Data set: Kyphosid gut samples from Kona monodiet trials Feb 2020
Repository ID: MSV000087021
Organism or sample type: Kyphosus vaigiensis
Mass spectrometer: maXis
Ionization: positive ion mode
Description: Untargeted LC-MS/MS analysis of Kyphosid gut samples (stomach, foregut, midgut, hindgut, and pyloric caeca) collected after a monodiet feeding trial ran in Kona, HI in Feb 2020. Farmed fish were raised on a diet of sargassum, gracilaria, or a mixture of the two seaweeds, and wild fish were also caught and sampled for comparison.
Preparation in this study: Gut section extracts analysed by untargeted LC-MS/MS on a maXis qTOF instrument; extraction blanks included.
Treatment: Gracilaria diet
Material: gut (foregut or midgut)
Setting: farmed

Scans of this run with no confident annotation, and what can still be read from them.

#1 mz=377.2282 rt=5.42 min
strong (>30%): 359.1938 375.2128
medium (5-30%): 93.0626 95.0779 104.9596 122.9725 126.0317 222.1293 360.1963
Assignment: Best ion formula, uncertain: C20H34NaO5+. A better scan would help confirm this.

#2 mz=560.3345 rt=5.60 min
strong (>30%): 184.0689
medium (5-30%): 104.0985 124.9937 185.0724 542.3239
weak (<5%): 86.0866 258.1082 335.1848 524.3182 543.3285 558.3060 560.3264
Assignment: Ion formula C28H51NO8P+; adduct and structure open. A better scan would help confirm this.

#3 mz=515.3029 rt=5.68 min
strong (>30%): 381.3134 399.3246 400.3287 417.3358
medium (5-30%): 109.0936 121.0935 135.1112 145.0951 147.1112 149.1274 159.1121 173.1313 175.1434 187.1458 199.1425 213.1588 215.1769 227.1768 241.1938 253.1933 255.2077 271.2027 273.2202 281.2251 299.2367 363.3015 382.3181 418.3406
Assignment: Best ion formula, uncertain: C27H47O7S+. A better scan would help confirm this. Much of the strong signal is not assigned to this ion.

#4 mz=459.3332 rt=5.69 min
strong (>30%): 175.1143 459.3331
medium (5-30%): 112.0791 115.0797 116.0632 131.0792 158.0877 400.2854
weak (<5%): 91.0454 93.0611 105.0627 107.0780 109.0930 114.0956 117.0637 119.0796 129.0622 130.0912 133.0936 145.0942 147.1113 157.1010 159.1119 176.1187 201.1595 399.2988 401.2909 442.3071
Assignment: Best ion formula, uncertain: C26H43N4O3+.

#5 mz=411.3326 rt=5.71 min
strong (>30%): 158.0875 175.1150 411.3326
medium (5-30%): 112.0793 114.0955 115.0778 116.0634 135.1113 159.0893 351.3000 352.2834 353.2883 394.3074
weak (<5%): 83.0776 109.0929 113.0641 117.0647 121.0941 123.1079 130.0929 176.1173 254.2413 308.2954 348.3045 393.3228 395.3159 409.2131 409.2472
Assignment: Ion formula C22H43N4O3+; adduct and structure open.

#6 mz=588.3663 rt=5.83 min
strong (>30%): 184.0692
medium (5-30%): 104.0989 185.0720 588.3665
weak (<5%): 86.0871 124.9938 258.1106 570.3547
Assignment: Best ion formula, uncertain: C30H55NO8P+.

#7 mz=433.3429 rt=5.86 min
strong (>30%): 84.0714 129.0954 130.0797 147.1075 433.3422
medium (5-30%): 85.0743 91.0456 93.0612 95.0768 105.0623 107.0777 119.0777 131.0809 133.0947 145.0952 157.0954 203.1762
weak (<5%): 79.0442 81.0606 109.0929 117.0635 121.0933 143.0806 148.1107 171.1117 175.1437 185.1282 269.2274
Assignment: Ion formula C26H45N2O3+; adduct and structure open. A better scan would help confirm this. Much of the strong signal is not assigned to this ion.

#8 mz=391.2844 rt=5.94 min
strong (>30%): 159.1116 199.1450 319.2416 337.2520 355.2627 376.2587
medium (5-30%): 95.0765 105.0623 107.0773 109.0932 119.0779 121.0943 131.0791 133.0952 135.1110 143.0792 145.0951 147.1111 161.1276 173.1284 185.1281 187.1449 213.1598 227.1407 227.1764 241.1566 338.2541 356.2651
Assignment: Ion formula C24H39O4+; adduct and structure open. Much of the strong signal is not assigned to this ion.

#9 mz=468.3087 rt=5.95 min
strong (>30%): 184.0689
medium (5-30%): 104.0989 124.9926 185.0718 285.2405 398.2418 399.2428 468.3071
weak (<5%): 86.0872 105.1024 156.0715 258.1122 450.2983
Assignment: Best ion formula, uncertain: C22H47NO7P+. A better scan would help confirm this.

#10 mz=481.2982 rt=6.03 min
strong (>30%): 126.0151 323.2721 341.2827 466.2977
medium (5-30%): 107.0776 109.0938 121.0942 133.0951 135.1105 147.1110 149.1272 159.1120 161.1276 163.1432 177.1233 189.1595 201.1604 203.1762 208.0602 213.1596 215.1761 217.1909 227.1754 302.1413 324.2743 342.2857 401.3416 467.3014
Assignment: Best ion formula, uncertain: C27H45O5S+. Another ion of the same compound would help confirm this. Much of the strong signal is not assigned to this ion.

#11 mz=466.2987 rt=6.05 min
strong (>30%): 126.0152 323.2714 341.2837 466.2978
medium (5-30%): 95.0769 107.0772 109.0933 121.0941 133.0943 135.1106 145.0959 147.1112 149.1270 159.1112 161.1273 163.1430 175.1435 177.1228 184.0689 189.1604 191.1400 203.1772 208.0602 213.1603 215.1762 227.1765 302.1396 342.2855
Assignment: Best ion formula, uncertain: C26H44NO4S+. Much of the strong signal is not assigned to this ion.

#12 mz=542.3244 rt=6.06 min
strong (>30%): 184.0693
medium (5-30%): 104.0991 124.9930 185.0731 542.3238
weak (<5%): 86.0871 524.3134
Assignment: Ion formula C28H49NO7P+; adduct and structure open.

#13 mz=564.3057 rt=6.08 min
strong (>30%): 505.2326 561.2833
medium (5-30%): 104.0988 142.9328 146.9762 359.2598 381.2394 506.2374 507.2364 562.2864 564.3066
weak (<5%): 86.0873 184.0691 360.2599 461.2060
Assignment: Likely the lipid LPC 20:5 (C28H48NO7P, [M+Na]+).

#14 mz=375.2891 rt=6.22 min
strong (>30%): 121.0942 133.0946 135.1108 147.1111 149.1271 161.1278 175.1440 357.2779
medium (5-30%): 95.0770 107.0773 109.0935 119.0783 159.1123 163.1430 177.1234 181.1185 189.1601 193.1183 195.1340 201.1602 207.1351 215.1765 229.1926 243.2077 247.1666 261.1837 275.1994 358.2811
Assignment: Ion formula C24H39O3+; adduct and structure open. Much of the strong signal is not assigned to this ion.

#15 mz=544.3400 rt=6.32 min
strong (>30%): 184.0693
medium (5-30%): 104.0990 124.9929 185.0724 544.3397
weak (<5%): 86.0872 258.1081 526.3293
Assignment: Ion formula C28H51NO7P+; adduct and structure open. A better scan would help confirm this.

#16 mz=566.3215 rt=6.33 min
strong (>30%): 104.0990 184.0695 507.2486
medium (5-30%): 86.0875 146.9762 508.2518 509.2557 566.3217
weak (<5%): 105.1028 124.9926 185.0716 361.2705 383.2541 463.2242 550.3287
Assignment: Ion formula C28H50NNaO7P+; adduct and structure open. A better scan would help confirm this.

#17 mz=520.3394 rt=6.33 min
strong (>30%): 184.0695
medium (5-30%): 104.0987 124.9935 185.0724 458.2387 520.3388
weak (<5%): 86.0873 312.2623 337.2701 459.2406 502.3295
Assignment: Ion formula C26H51NO7P+; adduct and structure open. A better scan would help confirm this.

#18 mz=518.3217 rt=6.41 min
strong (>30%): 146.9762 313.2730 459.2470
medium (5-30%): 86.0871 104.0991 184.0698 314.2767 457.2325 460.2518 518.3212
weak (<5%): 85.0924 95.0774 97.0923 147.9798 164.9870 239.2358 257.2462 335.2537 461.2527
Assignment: A weak lead: LPC 16:0, C24H50NO7P, [M+Na]+. (p = 0.58).
Annotated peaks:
- 518.3212 = C24H50NNaO7P+ precursor
- 459.2470 = C21H41NaO7P+ (loss of C3H9N)
- 313.2730 = C19H37O3+

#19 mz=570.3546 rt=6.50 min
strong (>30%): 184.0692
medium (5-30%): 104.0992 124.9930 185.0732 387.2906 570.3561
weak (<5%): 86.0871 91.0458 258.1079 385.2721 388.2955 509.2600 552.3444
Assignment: Ion formula C30H53NO7P+; adduct and structure open.
